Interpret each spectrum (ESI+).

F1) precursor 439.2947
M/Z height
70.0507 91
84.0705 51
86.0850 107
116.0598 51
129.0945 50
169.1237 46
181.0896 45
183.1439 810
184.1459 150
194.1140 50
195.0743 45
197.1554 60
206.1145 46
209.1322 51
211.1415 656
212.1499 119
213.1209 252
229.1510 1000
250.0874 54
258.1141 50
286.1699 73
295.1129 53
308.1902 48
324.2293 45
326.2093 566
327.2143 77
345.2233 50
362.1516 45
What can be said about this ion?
Likely formula C22H38N4O5 ([M+H]+, ion C22H39N4O5+). Retention time: 146 s.

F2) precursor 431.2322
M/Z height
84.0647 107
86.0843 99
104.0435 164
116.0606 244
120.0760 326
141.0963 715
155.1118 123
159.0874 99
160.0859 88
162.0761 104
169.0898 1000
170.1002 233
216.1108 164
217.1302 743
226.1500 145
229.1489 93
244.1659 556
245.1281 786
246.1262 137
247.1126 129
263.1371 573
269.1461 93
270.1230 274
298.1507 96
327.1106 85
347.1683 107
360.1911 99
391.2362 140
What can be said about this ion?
Likely formula C22H30N4O5 ([M+H]+, ion C22H31N4O5+). A better scan would help confirm this. Retention time: 146 s.
Peak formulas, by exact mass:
- 360.1911: C19H26N3O4+
- 347.1683: C17H23N4O4+
- 270.1230: C15H16N3O2+
- 246.1262: C13H16N3O2+
- 245.1281: C14H17N2O2+
- 244.1659: C11H22N3O3+
- 217.1302: C8H17N4O3+
- 162.0761: C6H12NO4+
- 160.0859: C9H10N3+
- 159.0874: C5H11N4O2+
- 120.0760: C3H10N3O2+
Chance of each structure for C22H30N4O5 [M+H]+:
- CC(N)C(=O)N1CCCC1C(=O)NC(Cc1ccccc1)C(=O)N1CCCC1C(=O)O (in silico): 0.16
- something else: 0.84

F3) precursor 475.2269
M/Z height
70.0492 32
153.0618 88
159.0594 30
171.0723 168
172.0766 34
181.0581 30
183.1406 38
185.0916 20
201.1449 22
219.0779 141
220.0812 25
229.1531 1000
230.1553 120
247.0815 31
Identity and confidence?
Ion formula probably C20H35N4O7S+. A better scan would help confirm this. Retention time: 148 s.
Peak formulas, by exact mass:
- 229.1531: C11H21N2O3+

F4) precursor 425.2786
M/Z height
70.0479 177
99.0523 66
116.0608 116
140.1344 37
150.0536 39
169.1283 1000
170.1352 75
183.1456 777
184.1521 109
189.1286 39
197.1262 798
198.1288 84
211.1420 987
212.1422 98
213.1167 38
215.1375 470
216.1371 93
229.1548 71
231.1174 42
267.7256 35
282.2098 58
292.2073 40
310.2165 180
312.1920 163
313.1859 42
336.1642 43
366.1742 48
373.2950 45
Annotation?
Likely formula C21H36N4O5 ([M+H]+, ion C21H37N4O5+). A better scan would help confirm this. Retention time: 148 s.
Peak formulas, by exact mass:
- 313.1859: C14H25N4O4+
- 312.1920: C15H26N3O4+
- 231.1174: C18H15+
- 229.1548: C11H21N2O3+
- 216.1371: C14H18NO+
- 215.1375: C10H19N2O3+
- 212.1422: C15H18N+
Chance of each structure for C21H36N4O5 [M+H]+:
- CC(C)CC(N)C(=O)N1CCCC1C(=O)NC(C(=O)N1CCCC1C(=O)O)C(C)C (in silico): 0.12
- CCC(C)C(N)C(=O)N1CCCC1C(=O)NC(C(=O)N1CCCC1C(=O)O)C(C)C (in silico): 0.04
- something else: 0.84

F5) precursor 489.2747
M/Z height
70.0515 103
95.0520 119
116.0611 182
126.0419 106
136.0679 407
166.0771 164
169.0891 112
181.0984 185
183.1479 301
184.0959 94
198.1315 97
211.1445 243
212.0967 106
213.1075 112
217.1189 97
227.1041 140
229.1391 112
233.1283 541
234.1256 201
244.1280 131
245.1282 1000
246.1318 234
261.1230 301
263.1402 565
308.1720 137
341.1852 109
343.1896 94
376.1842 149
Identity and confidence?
Tentatively CC(C)CC(N)C(=O)N1CCCC1C(=O)NC(Cc1ccc(O)cc1)C(=O)N1CCCC1C(=O)O or a related isomer (C25H36N4O6, [M+H]+). Likely class: Polypeptides. A better scan would help confirm this. Retention time: 152 s.
Peak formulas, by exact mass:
- 376.1842: C19H26N3O5+
- 261.1230: C14H17N2O3+
- 245.1282: C14H17N2O2+
- 244.1280: C10H18N3O4+
- 233.1283: C13H17N2O2+
- 217.1189: C9H17N2O4+
- 213.1075: C6H17N2O6+
- 211.1445: C11H19N2O2+
- 184.0959: C9H14NO3+
- 183.1479: C10H19N2O+
- 181.0984: C9H13N2O2+
Chance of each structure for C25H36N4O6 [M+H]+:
- CC(C)CC(N)C(=O)N1CCCC1C(=O)NC(Cc1ccc(O)cc1)C(=O)N1CCCC1C(=O)O: 0.27
- CCC(C)C(N)C(=O)N1CCCC1C(=O)NC(Cc1ccc(O)cc1)C(=O)N1CCCC1C(=O)O (in silico): 0.04
- something else: 0.69

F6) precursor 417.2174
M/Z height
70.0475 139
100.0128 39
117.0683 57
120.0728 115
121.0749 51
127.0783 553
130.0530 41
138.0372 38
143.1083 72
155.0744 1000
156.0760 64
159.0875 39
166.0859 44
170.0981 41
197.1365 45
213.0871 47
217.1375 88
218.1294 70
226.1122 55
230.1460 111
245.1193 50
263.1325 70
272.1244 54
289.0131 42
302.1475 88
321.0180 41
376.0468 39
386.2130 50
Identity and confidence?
Ion formula probably C21H29N4O5+. A better scan would help confirm this. Retention time: 152 s.
Peak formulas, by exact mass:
- 302.1475: C16H20N3O3+
- 272.1244: C11H18N3O5+
- 263.1325: C9H19N4O5+
- 218.1294: C12H16N3O+
- 213.0871: C9H13N2O4+
- 170.0981: C12H12N+
- 166.0859: C9H12NO2+
- 143.1083: C8H15O2+
- 117.0683: C9H9+
Chance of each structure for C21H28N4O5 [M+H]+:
- NC(Cc1ccccc1)C(=O)N1CCCC1C(=O)NCC(=O)N1CCCC1C(=O)O: 0.12
- NCC(=O)N1CCCC1C(=O)NC(Cc1ccccc1)C(=O)N1CCCC1C(=O)O (in silico): 0.03
- O=C(CNC(=O)C1CCCN1)NC(Cc1ccccc1)C(=O)N1CCCC1C(=O)O (in silico): 0.03
- something else: 0.82

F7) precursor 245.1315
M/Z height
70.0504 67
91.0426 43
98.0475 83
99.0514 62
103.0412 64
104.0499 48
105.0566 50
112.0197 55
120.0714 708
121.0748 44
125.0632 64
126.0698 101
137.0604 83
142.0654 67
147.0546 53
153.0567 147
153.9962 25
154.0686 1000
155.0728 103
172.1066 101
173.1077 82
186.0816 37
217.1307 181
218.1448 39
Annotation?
Ion formula probably C14H17N2O2+. A better scan would help confirm this. Some main peaks are unassigned, so the spectrum may be mixed. Retention time: 154 s.

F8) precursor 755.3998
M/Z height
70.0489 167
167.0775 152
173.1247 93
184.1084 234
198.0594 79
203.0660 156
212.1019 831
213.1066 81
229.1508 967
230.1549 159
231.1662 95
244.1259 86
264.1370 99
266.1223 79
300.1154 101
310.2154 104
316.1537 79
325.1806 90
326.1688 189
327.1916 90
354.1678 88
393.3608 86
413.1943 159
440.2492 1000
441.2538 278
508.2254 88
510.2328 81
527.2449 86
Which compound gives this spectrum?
Likely formula C33H54N8O12 ([M+H]+, ion C33H55N8O12+). Retention time: 158 s.
Peak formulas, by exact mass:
- 393.3608: C23H45N4O+
- 244.1259: C5H18N5O6+
- 212.1019: C9H14N3O3+
- 184.1084: C8H14N3O2+

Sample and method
Sample origin: Pseudomonas aeruginosa
Instrument: microTOF LC
Sample: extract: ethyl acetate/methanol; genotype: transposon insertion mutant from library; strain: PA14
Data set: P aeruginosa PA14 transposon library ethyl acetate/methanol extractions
